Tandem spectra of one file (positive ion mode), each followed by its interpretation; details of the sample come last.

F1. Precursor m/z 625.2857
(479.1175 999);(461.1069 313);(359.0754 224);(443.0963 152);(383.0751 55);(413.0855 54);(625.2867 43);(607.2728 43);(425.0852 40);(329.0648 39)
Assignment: Ion formula probably C31H45O13+. Another ion of the same compound would help confirm this. Some main peaks are unassigned, so the spectrum may be mixed. Retention 252 s.

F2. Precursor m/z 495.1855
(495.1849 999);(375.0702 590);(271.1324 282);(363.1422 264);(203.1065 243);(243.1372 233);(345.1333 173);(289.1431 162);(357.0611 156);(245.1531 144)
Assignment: C24H31O11+; most likely C24H30O11 as [M+H]+. No structure assigned. Confidence 0.93. Retention 252 s.
Ranked candidates for C24H30O11 [M+H]+: CC(C)c1oc(=O)cc2c1C(OC1OCC(O)C(O)C1O)C1OC(=O)C3(C)C(O)C4OC4C2(C)C13 0.35; none of these 0.65
Annotated peaks: 203.1065 C13H15O2+; 243.1372 C16H19O2+; 245.1531 C16H21O2+; 271.1324 C17H19O3+; 289.1431 C17H21O4+; 345.1333 C19H21O6+ (C5H10O5 lost); 495.1849 precursor

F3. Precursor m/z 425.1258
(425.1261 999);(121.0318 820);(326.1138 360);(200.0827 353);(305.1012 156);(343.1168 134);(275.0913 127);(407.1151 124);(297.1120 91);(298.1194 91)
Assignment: Tentatively C[S+]([O-])CC(C)(O)C1OC(=O)C=C2C3(C)C4OC4CC4(C)C(=O)OC(C43)C3OC231 or a related isomer (C20H24O8S, [M+H]+). Likely class: Naphthopyrans. Confidence 0.51. Retention 254 s.
Annotated peaks: 121.0318 C4H9O2S+; 200.0827 C13H12O2+•; 275.0913 C15H15O5+ (C5H10O3S lost); 297.1120 C18H17O4+ (C2H8O4S lost); 298.1194 C18H18O4+•; 305.1012 C16H17O6+ (C4H8O2S lost); 326.1138 C19H18O5+•; 343.1168 C19H19O6+ (CH6O2S lost); 407.1151 C20H23O7S+ (H2O lost); 425.1261 precursor

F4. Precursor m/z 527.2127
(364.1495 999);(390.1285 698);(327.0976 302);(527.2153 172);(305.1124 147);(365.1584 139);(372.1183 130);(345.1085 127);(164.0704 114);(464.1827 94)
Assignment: C26H31N4O8+; most likely C26H30N4O8 as [M+H]+. No structure assigned. Confidence 0.86. Retention 255 s.
Annotated peaks: 164.0704 C9H10NO2+; 305.1124 C15H17N2O5+; 327.0976 C17H15N2O5+; 345.1085 C17H17N2O6+ (C9H14N2O2 lost); 364.1495 C17H22N3O6+ (C9H9NO2 lost); 372.1183 C18H18N3O6+ (C8H13NO2 lost); 390.1285 C18H20N3O7+ (C8H11NO lost); 464.1827 C25H26N3O6+ (CH5NO2 lost); 527.2153 precursor

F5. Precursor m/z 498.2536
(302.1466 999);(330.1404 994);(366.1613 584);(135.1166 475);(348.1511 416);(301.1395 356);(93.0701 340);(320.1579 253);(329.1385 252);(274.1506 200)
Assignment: Composition C21H40NO12+; not identified further. This scan alone may not settle the call. Retention 255 s.

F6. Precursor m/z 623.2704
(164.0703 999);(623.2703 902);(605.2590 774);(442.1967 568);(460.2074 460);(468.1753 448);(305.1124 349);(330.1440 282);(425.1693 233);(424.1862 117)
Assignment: C32H39N4O9+; most likely C32H38N4O9 as [M+H]+. No structure assigned. Confidence 0.75. Retention 261 s.
Annotated peaks: 164.0703 C9H10NO2+; 305.1124 C15H17N2O5+; 330.1440 C17H20N3O4+; 424.1862 C23H26N3O5+ (C9H13NO4 lost); 425.1693 C23H25N2O6+ (C9H14N2O3 lost); 442.1967 C23H28N3O6+ (C9H11NO3 lost); 460.2074 C23H30N3O7+ (C9H9NO2 lost); 468.1753 C24H26N3O7+ (C8H13NO2 lost); 605.2590 C32H37N4O8+ (H2O lost); 623.2703 precursor

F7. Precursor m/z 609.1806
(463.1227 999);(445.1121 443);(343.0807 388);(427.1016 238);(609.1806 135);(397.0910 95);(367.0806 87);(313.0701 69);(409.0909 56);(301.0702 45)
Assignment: Tentatively COc1cc(-c2cc(=O)c3c(O)c(C4OC(CO)C(O)C(O)C4OC4OC(C)C(O)C(O)C4O)c(O)cc3o2)ccc1O or a related isomer (C28H32O15, [M+H]+). Confidence 0.52. Retention 261 s.
Annotated peaks: 301.0702 C16H13O6+; 313.0701 C17H13O6+; 343.0807 C18H15O7+; 367.0806 C20H15O7+; 397.0910 C21H17O8+; 427.1016 C22H19O9+ (C6H14O6 lost); 445.1121 C22H21O10+ (C6H12O5 lost); 463.1227 C22H23O11+ (C6H10O4 lost); 609.1806 precursor

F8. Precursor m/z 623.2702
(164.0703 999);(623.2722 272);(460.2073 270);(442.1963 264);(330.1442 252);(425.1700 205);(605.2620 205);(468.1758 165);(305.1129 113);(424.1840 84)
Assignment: Ion formula probably C32H39N4O9+. Confidence 0.51. Retention 262 s.
Annotated peaks: 164.0703 C9H10NO2+; 305.1129 C15H17N2O5+; 330.1442 C17H20N3O4+; 425.1700 C23H25N2O6+ (C9H14N2O3 lost); 442.1963 C23H28N3O6+ (C9H11NO3 lost); 460.2073 C23H30N3O7+ (C9H9NO2 lost); 468.1758 C24H26N3O7+ (C8H13NO2 lost); 605.2620 C32H37N4O8+ (H2O lost); 623.2722 precursor

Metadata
Organism or sample type: Podocarpus macrophyllus
Instrument: Orbitrap Fusion
Study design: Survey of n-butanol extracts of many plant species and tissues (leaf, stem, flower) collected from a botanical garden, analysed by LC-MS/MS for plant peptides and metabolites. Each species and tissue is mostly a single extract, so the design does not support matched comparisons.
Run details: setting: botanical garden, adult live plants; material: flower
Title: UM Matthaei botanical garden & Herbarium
